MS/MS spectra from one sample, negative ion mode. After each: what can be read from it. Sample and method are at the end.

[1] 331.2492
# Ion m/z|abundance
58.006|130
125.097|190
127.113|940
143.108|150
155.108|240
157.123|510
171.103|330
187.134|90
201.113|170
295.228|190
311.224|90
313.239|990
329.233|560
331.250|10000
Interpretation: Likely formula C18H36O5 ([M-H]-, ion C18H35O5-). Class: Fatty Acyls. Collision energy 27.5.
Possible structures for C18H36O5 [M-H]- (probability): Isophloionolic acid, O=C(O)CCCCCCCC(O)C(O)CCCCCCCCO (0.30); 9,10,11-trihydroxyoctadecanoic acid, CCCCCCCC(O)C(O)C(O)CCCCCCCC(=O)O (0.19); 9,10,13-trihydroxystearic acid, CCCCCC(O)CCC(O)C(O)CCCCCCCC(=O)O (0.03); other (0.48)

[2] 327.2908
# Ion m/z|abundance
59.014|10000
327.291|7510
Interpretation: Likely formula C20H40O3 ([M-H]-, ion C20H39O3-). Collision energy 27.5.
Possible structures for C20H40O3 [M-H]- (probability): 3-hydroxyeicosanoate, CCCCCCCCCCCCCCCCCC(O)CC(=O)O (0.14); other (0.86)

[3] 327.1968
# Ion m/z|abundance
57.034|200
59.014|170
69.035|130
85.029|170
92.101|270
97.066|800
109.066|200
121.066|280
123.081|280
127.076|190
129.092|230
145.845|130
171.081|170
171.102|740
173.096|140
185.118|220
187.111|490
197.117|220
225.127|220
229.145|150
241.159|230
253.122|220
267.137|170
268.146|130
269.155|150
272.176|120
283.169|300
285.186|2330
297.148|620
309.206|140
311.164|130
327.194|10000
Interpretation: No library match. No formula scored well. Mass differences fit C2H2O to 285.186. Fragments with one fitting formula: 121.066 C8H9O-, 109.066 C7H9O-, 97.066 C6H9O-, 85.029 C4H5O2-, 69.035 C4H5O-, 59.014 C2H3O2-, 57.034 C3H5O-. Collision energy 27.5.

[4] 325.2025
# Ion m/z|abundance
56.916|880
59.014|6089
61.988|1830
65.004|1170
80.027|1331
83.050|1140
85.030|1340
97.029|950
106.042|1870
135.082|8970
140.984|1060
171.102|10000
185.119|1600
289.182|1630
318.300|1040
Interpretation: Tentative composition C18H29O5-. Collision energy 27.5.

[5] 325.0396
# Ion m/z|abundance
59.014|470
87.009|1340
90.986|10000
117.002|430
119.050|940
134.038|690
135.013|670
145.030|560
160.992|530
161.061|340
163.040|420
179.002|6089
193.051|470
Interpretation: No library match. Tentative formulas, best first: C14H13O7S- (score 0.11, explains 89%). Fragments with one fitting formula: 87.009 C3H3O3-. Collision energy 27.5.

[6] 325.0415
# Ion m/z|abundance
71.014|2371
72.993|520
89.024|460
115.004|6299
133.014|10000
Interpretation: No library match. Tentative formulas, best first: C10H13O12- (score 0.78, explains 96%); C11H17O7S2- (score 0.14, explains 96%). If right, neutral C10H14O12, [M-H]-. Fragments with one fitting formula: 115.004 C4H3O4-, 72.993 C2HO3-, 71.014 C3H3O2-. Collision energy 27.5.

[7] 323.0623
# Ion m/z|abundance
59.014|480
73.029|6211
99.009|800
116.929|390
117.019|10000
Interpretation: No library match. Tentative formulas, best first: C11H15O11- (score 0.74, explains 92%). If right, neutral C11H16O11, [M-H]-. Fragments with one fitting formula: 117.019 C4H5O4-, 99.009 C4H3O3-, 73.029 C3H5O2-. Collision energy 27.5.

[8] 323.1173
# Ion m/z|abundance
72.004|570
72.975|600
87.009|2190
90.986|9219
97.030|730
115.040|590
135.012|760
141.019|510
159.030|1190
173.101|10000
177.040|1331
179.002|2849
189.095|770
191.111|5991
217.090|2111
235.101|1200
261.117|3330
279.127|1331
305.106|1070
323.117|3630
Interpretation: Tentative composition C13H23O7S-. Collision energy 27.5.

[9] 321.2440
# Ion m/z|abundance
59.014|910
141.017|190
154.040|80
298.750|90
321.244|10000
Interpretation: Tentative composition C20H33O3-. Collision energy 27.5.

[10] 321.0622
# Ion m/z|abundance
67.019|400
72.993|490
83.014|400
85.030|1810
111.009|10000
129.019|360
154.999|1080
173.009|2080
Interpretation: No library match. Tentative formulas, best first: C15H13O8- (score 0.56, explains 100%). If right, neutral C15H14O8, [M-H]-. Fragments with one fitting formula: 111.009 C5H3O3-, 85.030 C4H5O2-. Collision energy 27.5.

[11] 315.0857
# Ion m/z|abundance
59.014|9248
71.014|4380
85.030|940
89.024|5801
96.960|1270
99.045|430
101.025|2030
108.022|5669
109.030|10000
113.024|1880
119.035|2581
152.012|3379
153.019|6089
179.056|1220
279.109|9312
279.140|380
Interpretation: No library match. No formula scored well. Mass differences fit HCl to 279.109. Fragments with one fitting formula: 119.035 C4H7O4-, 113.024 C5H5O3-, 109.030 C6H5O2-, 101.025 C4H5O3-, 89.024 C3H5O3-, 85.030 C4H5O2-, 71.014 C3H3O2-, 59.014 C2H3O2-. Possible markers: 113.024 (hexuronic acid or hexose fragment), 89.024 (lactate). Collision energy 27.5.

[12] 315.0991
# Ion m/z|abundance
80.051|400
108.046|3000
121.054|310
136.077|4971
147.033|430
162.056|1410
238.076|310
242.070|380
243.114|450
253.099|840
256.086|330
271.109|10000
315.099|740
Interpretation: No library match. Tentative formulas, best first: C16H15N2O5- (score 0.60, explains 100%). If right, neutral C16H16N2O5, [M-H]-. Mass differences fit CO2 to 271.109. Fragments with one fitting formula: 136.077 C8H10NO-, 108.046 C6H6NO-. Collision energy 27.5.

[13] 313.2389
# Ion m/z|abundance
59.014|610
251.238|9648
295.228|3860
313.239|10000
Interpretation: Tentatively the lipid FA 18:1;O2 (C18H34O4, [M-H]-). Collision energy 27.5.

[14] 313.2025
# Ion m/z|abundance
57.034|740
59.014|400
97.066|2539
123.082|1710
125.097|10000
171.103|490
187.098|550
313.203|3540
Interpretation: Likely formula C17H30O5 ([M-H]-, ion C17H29O5-). Collision energy 27.5.

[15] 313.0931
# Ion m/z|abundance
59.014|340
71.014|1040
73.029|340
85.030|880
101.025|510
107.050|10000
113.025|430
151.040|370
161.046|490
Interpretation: [M-H]- of C14H18O8; a weak lead is O=C(O)Cc1ccc(OC2OC(CO)C(O)C(O)C2O)cc1 or something close to it. Class: Organooxygen compounds. Collision energy 27.5.
Possible structures for C14H18O8 [M-H]- (probability): O=C(O)Cc1ccc(OC2OC(CO)C(O)C(O)C2O)cc1 (0.26); other (0.74)

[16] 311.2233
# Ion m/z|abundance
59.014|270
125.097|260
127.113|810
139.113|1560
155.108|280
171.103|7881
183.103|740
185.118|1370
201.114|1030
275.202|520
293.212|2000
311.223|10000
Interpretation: Likely formula C18H32O4 ([M-H]-, ion C18H31O4-). Collision energy 27.5.
Possible structures for C18H32O4 [M-H]- (probability): CCCCCC1OC1CC1OC1CCCCCCCC(=O)O (0.18); other (0.82)

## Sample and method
Species named by the depositors: Crataegus pinnatifida
Mass spectrometer: Q Exactive
Dataset: Reference metabolome of Crataegus pinnatifida, several tissues, redundant spectra removed
